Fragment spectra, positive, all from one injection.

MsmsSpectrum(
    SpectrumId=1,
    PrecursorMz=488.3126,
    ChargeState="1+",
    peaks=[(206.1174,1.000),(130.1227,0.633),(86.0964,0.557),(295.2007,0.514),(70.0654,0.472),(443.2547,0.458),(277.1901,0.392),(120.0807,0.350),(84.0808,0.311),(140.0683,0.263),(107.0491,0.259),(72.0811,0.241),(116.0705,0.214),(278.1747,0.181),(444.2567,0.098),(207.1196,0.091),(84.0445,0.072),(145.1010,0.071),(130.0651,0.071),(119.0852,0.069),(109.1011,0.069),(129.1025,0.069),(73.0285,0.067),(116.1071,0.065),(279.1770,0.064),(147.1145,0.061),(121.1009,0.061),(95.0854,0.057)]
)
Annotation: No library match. No formula scored well. Neutral losses: C2H7N to 443.2547. By mass alone: 145.1010 C11H13+, 130.0651 C9H8N+, 120.0807 C8H10N+, 119.0852 C9H11+, 116.0705 C5H10NO2+, 109.1011 C8H13+, 95.0854 C7H11+, 86.0964 C5H12N+, 84.0808 C5H10N+, 84.0445 C4H6NO+, 73.0285 C3H5O2+, 72.0811 C4H10N+, 70.0654 C4H8N+. Often a marker: 120.0807 (phenylalanine immonium), 86.0964 (leucine or isoleucine immonium), 84.0808 (lysine or pipecolate immonium); isomers are possible. RT 2.8 min.

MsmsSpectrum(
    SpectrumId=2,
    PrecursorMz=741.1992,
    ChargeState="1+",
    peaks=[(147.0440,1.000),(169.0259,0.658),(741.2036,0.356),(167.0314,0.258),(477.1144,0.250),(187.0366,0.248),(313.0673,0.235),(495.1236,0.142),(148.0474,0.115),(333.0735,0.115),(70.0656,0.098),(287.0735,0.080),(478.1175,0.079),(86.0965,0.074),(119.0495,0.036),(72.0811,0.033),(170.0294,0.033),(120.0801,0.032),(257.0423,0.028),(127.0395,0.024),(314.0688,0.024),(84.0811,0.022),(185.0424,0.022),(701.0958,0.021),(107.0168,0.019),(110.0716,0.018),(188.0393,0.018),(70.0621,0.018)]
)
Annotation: Tentatively CC(=O)OCC1(OC2OC(CO)C(O)C(O)C2OC(C)=O)OC(COC(=O)C=Cc2ccc(O)cc2)C(O)C1OC(=O)C=Cc1ccc(O)cc1 or a related isomer (C34H38O17, [M+Na]+). RT 3.3 min.
Peak assignments: m/z 147.0440 C9H7O2+; m/z 167.0314 C6H8NaO4+; m/z 169.0259 C9H6NaO2+; m/z 187.0366 C9H8NaO3+; m/z 287.0735 C10H16NaO8+; m/z 313.0673 C15H14NaO6+; m/z 495.1236 C24H24NaO10+; m/z 741.2036 C34H38NaO17+ (precursor)

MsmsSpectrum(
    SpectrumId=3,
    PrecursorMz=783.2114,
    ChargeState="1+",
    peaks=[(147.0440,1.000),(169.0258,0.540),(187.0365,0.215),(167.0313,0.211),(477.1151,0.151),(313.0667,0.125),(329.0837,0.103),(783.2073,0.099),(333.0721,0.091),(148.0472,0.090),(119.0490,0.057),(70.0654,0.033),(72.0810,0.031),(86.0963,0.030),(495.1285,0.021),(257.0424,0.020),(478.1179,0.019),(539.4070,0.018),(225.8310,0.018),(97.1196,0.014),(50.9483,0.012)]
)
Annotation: Ion C36H40NaO18+, likely [M+Na]+ of C36H40O18; structure open. RT 3.6 min.
Peak assignments: m/z 119.0490 C8H7O+; m/z 147.0440 C9H7O2+; m/z 167.0313 C6H8NaO4+; m/z 169.0258 C9H6NaO2+; m/z 187.0365 C9H8NaO3+; m/z 329.0837 C12H18NaO9+; m/z 783.2073 C36H40NaO18+ (precursor)

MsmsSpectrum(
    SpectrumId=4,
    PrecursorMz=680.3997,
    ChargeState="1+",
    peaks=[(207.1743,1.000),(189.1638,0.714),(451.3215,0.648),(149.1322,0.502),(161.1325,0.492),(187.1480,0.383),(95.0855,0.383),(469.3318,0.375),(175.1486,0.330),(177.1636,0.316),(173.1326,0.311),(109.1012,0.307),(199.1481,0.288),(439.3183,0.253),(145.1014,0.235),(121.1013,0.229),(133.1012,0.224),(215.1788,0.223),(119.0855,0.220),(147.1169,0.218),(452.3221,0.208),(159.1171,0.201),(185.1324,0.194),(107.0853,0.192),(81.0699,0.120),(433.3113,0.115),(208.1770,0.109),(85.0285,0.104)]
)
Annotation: Tentatively CC1(C(=O)O)CC(=O)C2(C)CCC3(C)C(=CCC4C5(C)CCC(OC6OC(C(=O)O)C(O)C(O)C6O)C(C)(CO)C5CCC43C)C2C1 or a related isomer (C36H54O11, [M+NH4]+). RT 4.2 min.
Peak assignments: m/z 81.0699 C6H9+; m/z 85.0285 C4H5O2+; m/z 95.0855 C7H11+; m/z 107.0853 C8H11+; m/z 109.1012 C8H13+; m/z 119.0855 C9H11+; m/z 133.1012 C10H13+; m/z 145.1014 C11H13+; m/z 147.1169 C11H15+; m/z 149.1322 C11H17+; m/z 159.1171 C12H15+; m/z 161.1325 C12H17+; m/z 173.1326 C13H17+; m/z 175.1486 C13H19+; m/z 177.1636 C13H21+; m/z 185.1324 C14H17+; m/z 187.1480 C14H19+; m/z 189.1638 C14H21+; m/z 199.1481 C15H19+; m/z 207.1743 C14H23O+; m/z 215.1788 C16H23+; m/z 439.3183 C29H43O3+; m/z 451.3215 C30H43O3+; m/z 469.3318 C30H45O4+

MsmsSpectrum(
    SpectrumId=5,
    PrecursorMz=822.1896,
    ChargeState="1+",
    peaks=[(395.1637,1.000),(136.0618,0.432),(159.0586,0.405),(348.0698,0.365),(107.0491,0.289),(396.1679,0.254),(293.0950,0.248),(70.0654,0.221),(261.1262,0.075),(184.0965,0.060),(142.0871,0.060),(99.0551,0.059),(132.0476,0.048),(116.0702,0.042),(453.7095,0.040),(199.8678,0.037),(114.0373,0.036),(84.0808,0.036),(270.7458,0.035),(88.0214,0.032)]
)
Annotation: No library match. No formula scored well. By mass alone: 142.0871 C7H12NO2+, 99.0551 C4H7N2O+, 70.0654 C4H8N+. Often a marker: 70.0654 (proline immonium); isomers are possible. RT 2.1 min.

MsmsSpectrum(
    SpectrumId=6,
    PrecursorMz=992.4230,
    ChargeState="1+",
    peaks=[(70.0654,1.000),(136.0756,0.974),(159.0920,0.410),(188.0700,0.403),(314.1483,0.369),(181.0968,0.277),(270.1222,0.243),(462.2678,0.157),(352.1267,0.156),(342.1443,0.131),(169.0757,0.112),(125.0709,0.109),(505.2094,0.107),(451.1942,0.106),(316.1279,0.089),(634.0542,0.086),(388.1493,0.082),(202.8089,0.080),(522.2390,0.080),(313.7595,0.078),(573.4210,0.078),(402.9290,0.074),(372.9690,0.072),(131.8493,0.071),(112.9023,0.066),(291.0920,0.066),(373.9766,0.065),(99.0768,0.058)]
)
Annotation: Likely Legumenin, CC(C)C1NC(=O)C2NC(=O)C(Cc3ccc(O)cc3)NC(=O)C3CCCN3C(=O)C3CC(Oc4ccc(cc4)CC(NC1=O)C(=O)NC(C(C)O)C(=O)NC(C(=O)O)Cc1cn2c2ccccc12)C(=O)N3 or a close isomer (C50H57N9O13, [M+H]+). RT 3.2 min.
Peak assignments: m/z 70.0654 C4H8N+; m/z 125.0709 C6H9N2O+; m/z 136.0756 C8H10NO+; m/z 159.0920 C10H11N2+; m/z 169.0757 C11H9N2+; m/z 181.0968 C9H13N2O2+; m/z 188.0700 C11H10NO2+
Structure candidates for C50H57N9O13 [M+H]+, most likely first: Legumenin, CC(C)C1NC(=O)C2NC(=O)C(Cc3ccc(O)cc3)NC(=O)C3CCCN3C(=O)C3CC(Oc4ccc(cc4)CC(NC1=O)C(=O)NC(C(C)O)C(=O)NC(C(=O)O)Cc1cn2c2ccccc12)C(=O)N3 (38%); something else (62%)

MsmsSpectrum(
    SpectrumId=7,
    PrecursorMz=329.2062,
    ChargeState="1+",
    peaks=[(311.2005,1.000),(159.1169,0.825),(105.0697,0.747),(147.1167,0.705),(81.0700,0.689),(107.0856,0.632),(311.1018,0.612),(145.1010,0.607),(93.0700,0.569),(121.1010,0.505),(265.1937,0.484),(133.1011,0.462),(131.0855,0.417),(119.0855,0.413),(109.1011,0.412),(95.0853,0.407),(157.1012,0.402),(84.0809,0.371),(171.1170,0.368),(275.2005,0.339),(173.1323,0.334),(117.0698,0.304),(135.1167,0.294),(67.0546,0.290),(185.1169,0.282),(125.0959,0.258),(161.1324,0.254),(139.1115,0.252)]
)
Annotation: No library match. No formula scored well. By mass alone: 173.1323 C13H17+, 171.1170 C13H15+, 161.1324 C12H17+, 159.1169 C12H15+, 157.1012 C12H13+, 147.1167 C11H15+, 145.1010 C11H13+, 135.1167 C10H15+, 133.1011 C10H13+, 131.0855 C10H11+, 119.0855 C9H11+, 117.0698 C9H9+, 109.1011 C8H13+, 107.0856 C8H11+, 105.0697 C8H9+, 95.0853 C7H11+, 93.0700 C7H9+, 84.0809 C5H10N+, 81.0700 C6H9+, 67.0546 C5H7+. Often a marker: 84.0809 (lysine or pipecolate immonium); isomers are possible. RT 2.9 min.

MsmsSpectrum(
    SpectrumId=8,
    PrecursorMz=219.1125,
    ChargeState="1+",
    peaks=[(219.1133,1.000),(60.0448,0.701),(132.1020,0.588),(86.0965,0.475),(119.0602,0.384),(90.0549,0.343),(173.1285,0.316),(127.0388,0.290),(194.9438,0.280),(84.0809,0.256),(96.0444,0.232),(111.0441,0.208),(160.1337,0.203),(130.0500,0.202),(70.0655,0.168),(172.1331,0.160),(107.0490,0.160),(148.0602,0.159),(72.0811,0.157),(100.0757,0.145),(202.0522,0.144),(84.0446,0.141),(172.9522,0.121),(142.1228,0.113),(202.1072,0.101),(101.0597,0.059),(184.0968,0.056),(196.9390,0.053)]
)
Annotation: Ion C12H15N2O2+, likely [M+H]+ of C12H14N2O2; structure open. RT 0.7 min.

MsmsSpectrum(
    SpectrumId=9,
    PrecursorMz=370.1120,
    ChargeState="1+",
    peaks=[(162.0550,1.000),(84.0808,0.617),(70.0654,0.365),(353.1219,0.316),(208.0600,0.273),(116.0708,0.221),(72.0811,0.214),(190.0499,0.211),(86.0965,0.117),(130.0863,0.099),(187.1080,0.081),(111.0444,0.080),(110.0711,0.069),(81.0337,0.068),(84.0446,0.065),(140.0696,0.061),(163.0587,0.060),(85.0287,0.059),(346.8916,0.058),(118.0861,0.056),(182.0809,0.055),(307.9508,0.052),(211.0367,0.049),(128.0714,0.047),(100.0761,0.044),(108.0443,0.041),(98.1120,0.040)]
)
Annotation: Ion C16H20NO9+, likely [M+H]+ of C16H19NO9; structure open. A better scan would help confirm this. RT 0.7 min.
Peak assignments: m/z 70.0654 C4H8N+; m/z 72.0811 C4H10N+; m/z 81.0337 C5H5O+; m/z 84.0446 C4H6NO+; m/z 84.0808 C5H10N+; m/z 85.0287 C4H5O2+; m/z 86.0965 C5H12N+; m/z 100.0761 C5H10NO+; m/z 108.0443 C6H6NO+; m/z 111.0444 C6H7O2+; m/z 116.0708 C5H10NO2+; m/z 118.0861 C5H12NO2+; m/z 128.0714 C6H10NO2+; m/z 130.0863 C6H12NO2+; m/z 140.0696 C7H10NO2+; m/z 162.0550 C9H8NO2+; m/z 182.0809 C9H12NO3+; m/z 190.0499 C10H8NO3+; m/z 208.0600 C10H10NO4+
Structure candidates for C16H19NO9 [M+H]+, most likely first: 7-hydroxy-2-oxindole-3-acetic acid beta-glucoside, O=C(O)CC1C(=O)Nc2c(OC3OC(CO)C(O)C(O)C3O)cccc21 (17%); something else (83%)

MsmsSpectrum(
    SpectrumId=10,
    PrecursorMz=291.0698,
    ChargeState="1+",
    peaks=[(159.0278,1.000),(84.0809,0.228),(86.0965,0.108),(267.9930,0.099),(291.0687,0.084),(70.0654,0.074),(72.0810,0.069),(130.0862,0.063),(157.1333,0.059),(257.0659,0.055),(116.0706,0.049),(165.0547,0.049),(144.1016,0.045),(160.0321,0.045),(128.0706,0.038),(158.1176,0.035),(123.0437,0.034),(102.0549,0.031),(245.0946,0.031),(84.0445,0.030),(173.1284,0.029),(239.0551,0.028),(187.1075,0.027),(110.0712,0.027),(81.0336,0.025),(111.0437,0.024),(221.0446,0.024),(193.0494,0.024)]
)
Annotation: [M+Na]+ of C10H12N4O5, probably Inosine, O=c1nc[nH]c2c1ncn2C1OC(CO)C(O)C1O. Class: Purine nucleosides. Another ion of the same compound would help confirm this. RT 0.4 min.
Peak assignments: m/z 70.0654 C4H8N+; m/z 72.0810 C4H10N+; m/z 84.0809 C5H10N+; m/z 116.0706 C5H10NO2+; m/z 159.0278 C5H4N4NaO+; m/z 291.0687 C10H12N4NaO5+ (precursor)

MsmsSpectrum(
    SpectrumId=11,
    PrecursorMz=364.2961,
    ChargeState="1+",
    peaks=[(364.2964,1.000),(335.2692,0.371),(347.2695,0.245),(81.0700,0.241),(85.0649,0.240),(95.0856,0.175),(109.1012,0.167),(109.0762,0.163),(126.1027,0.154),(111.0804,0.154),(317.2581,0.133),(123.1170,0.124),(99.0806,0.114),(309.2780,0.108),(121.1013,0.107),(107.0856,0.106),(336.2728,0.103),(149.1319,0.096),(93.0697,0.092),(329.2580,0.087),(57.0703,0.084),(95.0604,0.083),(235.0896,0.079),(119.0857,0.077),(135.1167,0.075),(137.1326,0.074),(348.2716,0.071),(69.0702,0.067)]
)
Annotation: Ion formula C21H38N3O2+; adduct and structure open. A better scan would help confirm this. RT 3.3 min.
Peak assignments: m/z 57.0703 C4H9+; m/z 69.0702 C5H9+; m/z 81.0700 C6H9+; m/z 85.0649 C5H9O+; m/z 93.0697 C7H9+; m/z 95.0604 C5H7N2+; m/z 95.0856 C7H11+; m/z 99.0806 C6H11O+; m/z 107.0856 C8H11+; m/z 109.0762 C6H9N2+; m/z 109.1012 C8H13+; m/z 111.0804 C7H11O+; m/z 119.0857 C9H11+; m/z 123.1170 C9H15+; m/z 126.1027 C6H12N3+; m/z 135.1167 C10H15+; m/z 137.1326 C10H17+; m/z 149.1319 C11H17+; m/z 309.2780 C20H37O2+; m/z 317.2581 C20H33N2O+; m/z 329.2580 C21H33N2O+; m/z 335.2692 C20H35N2O2+; m/z 347.2695 C21H35N2O2+; m/z 364.2964 C21H38N3O2+ (precursor)

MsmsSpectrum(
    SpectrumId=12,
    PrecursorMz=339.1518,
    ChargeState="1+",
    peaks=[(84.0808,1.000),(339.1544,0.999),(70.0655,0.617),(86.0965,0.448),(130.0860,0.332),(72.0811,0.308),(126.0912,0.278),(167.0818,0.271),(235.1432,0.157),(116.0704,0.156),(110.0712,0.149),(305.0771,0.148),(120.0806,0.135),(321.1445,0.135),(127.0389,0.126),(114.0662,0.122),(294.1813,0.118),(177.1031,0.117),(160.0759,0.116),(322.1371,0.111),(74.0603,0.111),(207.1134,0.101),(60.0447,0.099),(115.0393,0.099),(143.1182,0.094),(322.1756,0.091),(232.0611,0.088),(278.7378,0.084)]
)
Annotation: Ion C20H23N2OS+, likely [M]+ of C20H23N2OS; structure open. RT 0.7 min.
Peak assignments: m/z 60.0447 C2H6NO+; m/z 70.0655 C4H8N+; m/z 72.0811 C4H10N+; m/z 74.0603 C3H8NO+; m/z 84.0808 C5H10N+; m/z 86.0965 C5H12N+; m/z 120.0806 C8H10N+; m/z 126.0912 C7H12NO+; m/z 143.1182 C7H15N2O+; m/z 160.0759 C10H10NO+; m/z 177.1031 C10H13N2O+; m/z 321.1445 C20H21N2S+; m/z 339.1544 C20H23N2OS+ (precursor)
Structure candidates for C20H23N2OS [M]+, most likely first: propyromazine, CC(C(=O)N1c2ccccc2Sc2ccccc21)[N+]1(C)CCCC1 (46%); something else (54%)

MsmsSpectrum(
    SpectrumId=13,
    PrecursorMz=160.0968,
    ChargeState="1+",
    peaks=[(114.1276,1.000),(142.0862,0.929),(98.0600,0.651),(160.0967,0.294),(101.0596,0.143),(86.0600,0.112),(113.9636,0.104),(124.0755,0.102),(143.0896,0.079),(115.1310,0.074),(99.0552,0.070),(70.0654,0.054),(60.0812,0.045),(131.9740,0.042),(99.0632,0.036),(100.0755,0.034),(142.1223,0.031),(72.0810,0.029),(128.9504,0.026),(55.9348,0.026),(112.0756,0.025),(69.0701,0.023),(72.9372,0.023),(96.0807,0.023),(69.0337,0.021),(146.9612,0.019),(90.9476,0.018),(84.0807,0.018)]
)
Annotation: Ion C7H14NO3+, likely [M+H]+ of C7H13NO3; structure open. Class: Pyrrolidines. RT 0.4 min.
Peak assignments: m/z 60.0812 C3H10N+; m/z 70.0654 C4H8N+; m/z 86.0600 C4H8NO+; m/z 98.0600 C5H8NO+; m/z 101.0596 C5H9O2+; m/z 124.0755 C7H10NO+; m/z 142.0862 C7H12NO2+; m/z 160.0967 C7H14NO3+ (precursor)
Structure candidates for C7H13NO3 [M+H]+, most likely first: 1-(2,3-dihydroxypropyl)pyrrolidin-2-one, O=C1CCCN1CC(O)CO (in silico) (19%); something else (81%)

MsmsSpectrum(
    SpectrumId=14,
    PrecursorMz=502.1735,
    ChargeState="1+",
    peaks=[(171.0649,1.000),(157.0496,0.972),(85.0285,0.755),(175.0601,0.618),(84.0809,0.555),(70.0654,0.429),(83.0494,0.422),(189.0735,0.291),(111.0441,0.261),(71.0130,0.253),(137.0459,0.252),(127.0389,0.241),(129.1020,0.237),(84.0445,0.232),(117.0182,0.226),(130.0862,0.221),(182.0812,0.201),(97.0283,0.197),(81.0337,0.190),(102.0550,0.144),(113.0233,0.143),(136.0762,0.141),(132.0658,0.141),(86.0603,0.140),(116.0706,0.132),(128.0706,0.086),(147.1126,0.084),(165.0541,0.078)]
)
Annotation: Ion formula probably C18H32NO15+. RT 0.4 min.
Peak assignments: m/z 71.0130 C3H3O2+; m/z 81.0337 C5H5O+; m/z 83.0494 C5H7O+; m/z 85.0285 C4H5O2+; m/z 97.0283 C5H5O2+; m/z 111.0441 C6H7O2+; m/z 113.0233 C5H5O3+; m/z 117.0182 C4H5O4+; m/z 127.0389 C6H7O3+; m/z 157.0496 C7H9O4+; m/z 165.0541 C9H9O3+; m/z 171.0649 C8H11O4+; m/z 175.0601 C7H11O5+; m/z 182.0812 C9H12NO3+

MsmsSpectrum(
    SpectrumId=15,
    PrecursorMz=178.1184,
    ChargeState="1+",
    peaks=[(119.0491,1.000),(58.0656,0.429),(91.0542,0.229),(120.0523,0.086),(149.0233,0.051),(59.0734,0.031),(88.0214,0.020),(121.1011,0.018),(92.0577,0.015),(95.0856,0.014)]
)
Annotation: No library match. No formula scored well. By mass alone: 58.0656 C3H8N+. RT 4.4 min.

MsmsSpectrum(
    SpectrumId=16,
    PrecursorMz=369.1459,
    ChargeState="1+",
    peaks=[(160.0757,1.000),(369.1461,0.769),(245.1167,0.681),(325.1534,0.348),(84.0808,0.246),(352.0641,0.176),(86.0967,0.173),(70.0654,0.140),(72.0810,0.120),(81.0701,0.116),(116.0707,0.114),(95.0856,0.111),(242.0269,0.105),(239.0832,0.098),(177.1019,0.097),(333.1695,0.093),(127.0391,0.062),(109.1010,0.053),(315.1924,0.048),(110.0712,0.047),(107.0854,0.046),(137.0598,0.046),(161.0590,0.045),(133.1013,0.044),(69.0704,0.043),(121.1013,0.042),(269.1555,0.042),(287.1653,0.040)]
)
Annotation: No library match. No formula scored well. By mass alone: 116.0707 C5H10NO2+, 109.1010 C8H13+, 95.0856 C7H11+, 86.0967 C5H12N+, 84.0808 C5H10N+, 81.0701 C6H9+, 72.0810 C4H10N+, 70.0654 C4H8N+. Often a marker: 86.0967 (leucine or isoleucine immonium), 84.0808 (lysine or pipecolate immonium); isomers are possible. RT 2.7 min.

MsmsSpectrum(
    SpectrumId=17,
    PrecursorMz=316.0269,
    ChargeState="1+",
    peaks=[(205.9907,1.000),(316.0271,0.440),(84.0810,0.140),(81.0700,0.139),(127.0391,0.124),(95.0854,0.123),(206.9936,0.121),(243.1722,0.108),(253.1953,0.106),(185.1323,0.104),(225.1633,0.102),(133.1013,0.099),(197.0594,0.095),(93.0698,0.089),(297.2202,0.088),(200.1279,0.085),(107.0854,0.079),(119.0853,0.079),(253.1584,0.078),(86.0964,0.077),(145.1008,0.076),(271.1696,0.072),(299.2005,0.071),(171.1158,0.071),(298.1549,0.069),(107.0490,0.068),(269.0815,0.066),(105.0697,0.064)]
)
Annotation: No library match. No formula scored well. By mass alone: 107.0854 C8H11+, 105.0697 C8H9+, 95.0854 C7H11+, 93.0698 C7H9+, 86.0964 C5H12N+, 84.0810 C5H10N+, 81.0700 C6H9+. RT 2.8 min.

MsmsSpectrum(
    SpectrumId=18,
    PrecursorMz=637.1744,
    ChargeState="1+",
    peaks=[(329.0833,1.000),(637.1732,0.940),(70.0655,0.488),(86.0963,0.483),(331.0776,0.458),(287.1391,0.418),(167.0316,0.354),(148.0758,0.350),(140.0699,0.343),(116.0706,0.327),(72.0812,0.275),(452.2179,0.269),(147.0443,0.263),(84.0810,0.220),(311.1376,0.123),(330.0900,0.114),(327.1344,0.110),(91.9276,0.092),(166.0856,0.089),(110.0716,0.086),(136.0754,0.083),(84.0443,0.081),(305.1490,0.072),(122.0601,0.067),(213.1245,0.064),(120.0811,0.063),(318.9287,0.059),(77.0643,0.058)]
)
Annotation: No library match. No formula scored well. By mass alone: 120.0811 C8H10N+, 116.0706 C5H10NO2+, 86.0963 C5H12N+, 84.0810 C5H10N+, 84.0443 C4H6NO+, 72.0812 C4H10N+, 70.0655 C4H8N+. Often a marker: 86.0963 (leucine or isoleucine immonium), 84.0810 (lysine or pipecolate immonium), 70.0655 (proline immonium); isomers are possible. RT 2.7 min.

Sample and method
Source: Mus musculus
Mass spectrometer: Q Exactive
Preparation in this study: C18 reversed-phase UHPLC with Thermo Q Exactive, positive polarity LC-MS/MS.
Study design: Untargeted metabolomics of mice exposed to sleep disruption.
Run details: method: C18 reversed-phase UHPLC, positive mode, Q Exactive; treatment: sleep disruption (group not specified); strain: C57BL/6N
Study: ONR MouseStudy
MassIVE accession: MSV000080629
